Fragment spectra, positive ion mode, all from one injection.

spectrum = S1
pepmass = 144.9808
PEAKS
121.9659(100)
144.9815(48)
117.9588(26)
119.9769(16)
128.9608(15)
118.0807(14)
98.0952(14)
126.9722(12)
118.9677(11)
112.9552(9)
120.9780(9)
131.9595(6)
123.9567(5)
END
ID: Reads as inorganic or metal-containing ion. Elutes at 10.9 min.

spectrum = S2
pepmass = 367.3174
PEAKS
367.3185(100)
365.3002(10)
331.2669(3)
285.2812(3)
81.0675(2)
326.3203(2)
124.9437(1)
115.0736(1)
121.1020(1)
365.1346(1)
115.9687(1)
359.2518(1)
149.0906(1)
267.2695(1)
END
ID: Tentative composition C21H44NaO3+. A better scan would help confirm this. Elutes at 11.0 min.

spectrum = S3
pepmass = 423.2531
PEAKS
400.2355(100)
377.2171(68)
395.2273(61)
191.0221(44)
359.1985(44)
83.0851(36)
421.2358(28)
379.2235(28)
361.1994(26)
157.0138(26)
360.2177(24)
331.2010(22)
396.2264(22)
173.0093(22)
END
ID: By mass alone: 83.0851 C6H11+. Elutes at 11.1 min.

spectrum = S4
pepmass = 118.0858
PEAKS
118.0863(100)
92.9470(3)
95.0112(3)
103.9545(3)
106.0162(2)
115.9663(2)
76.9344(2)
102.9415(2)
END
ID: Tentative composition C5H12NO2+. A better scan would help confirm this. Elutes at 10.9 min.

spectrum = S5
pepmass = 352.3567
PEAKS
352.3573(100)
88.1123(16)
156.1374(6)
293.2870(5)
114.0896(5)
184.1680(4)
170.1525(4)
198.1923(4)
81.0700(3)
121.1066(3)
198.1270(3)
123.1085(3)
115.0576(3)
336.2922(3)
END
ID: Tentatively amylamine-C18:1, CCCCCCCCC=CCCCCCCCC(=O)NCCCCC or a related isomer (C23H45NO, [M+H]+). Elutes at 11.1 min.

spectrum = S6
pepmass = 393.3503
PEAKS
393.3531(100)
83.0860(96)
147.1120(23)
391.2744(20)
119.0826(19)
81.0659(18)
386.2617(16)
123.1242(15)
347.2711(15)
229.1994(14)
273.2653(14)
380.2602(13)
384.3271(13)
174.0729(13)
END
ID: By mass alone: 83.0860 C6H11+. Elutes at 11.1 min.

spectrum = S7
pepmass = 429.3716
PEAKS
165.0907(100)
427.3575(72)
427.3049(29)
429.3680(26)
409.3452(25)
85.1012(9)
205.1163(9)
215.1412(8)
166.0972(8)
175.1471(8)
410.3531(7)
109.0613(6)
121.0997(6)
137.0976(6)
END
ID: Tentative composition C29H49O2+. Elutes at 10.9 min.

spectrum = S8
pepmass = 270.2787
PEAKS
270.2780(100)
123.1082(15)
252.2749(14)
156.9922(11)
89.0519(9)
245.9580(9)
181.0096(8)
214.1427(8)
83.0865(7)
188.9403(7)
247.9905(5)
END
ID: Tentative composition C17H36NO+. A better scan would help confirm this. Elutes at 10.9 min.

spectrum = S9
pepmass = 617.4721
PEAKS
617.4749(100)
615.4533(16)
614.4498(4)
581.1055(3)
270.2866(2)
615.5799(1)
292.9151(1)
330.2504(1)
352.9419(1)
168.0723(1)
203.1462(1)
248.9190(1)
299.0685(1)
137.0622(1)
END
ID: Tentative composition C36H66NaO6+. A better scan would help confirm this. Elutes at 11.0 min.

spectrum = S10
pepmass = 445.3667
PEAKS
427.3564(100) [C29H47O2+ (loss of H2O)]
165.0897(67) [C10H13O2+]
428.3631(64) [C29H48O2+•]
429.3696(19)
164.0820(15) [C10H12O2+•]
445.3645(11) [precursor]
205.1189(10)
166.0941(9)
109.0979(9)
206.1261(8)
189.0926(7)
121.0688(6)
443.3632(6)
345.2843(6)
END
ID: Likely formula C29H48O3 ([M+H]+, ion C29H49O3+). Class: Prenol lipids. Elutes at 10.9 min.
Structure candidates for C29H48O3 [M+H]+, most likely first: 4% Cc1c(C)c2c(c(C)c1O)CC(=O)C(C)(CCCC(C)CCCC(C)CCCC(C)C)O2 | 3% Cc1c(C)c2c(c(C)c1O)CCC(C)(CCCC(C)CCCC(C)CCCC(C)C=O)O2 (in silico) | 3% Cc1c(C)c2c(c(C)c1O)CCC(C)(CCCC(C)CCCC(C)CCCC1(C)CO1)O2 (in silico) | 90% none of these

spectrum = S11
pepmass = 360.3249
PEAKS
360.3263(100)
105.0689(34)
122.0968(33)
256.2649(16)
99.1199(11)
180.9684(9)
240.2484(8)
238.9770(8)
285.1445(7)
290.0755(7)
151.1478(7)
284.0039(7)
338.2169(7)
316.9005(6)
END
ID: Tentatively C16 0 N-Acyl 2-phenylethylamine, CCCCCCCCCCCCCCCC(=O)NCCc1ccccc1 or a related isomer (C24H41NO, [M+H]+). Elutes at 10.9 min.

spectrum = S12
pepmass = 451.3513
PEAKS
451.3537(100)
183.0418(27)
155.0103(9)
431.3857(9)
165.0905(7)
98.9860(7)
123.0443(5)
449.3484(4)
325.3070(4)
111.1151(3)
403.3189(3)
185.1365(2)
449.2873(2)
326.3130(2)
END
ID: By mass alone: 123.0443 C7H7O2+. Elutes at 11.0 min.

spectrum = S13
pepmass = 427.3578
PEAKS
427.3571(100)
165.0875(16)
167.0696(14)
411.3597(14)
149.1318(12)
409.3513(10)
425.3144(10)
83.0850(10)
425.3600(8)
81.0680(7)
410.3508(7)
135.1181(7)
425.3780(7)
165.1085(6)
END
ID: Tentative composition C29H47O2+. Elutes at 10.9 min.

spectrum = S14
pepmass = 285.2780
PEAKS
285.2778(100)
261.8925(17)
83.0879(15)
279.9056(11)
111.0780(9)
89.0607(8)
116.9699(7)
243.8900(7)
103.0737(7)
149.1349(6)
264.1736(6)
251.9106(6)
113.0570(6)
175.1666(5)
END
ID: The ion is C18H37O2+. A better scan would help confirm this. Elutes at 11.0 min.

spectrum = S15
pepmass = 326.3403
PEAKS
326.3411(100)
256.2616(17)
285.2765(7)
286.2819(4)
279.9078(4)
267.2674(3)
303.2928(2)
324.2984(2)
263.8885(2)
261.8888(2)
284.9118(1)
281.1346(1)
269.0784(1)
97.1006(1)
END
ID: The ion is C21H44NO+. A better scan would help confirm this. Elutes at 11.0 min.

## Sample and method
Species: Mus musculus
Mass spectrometer: maXis
Material: feces
Title: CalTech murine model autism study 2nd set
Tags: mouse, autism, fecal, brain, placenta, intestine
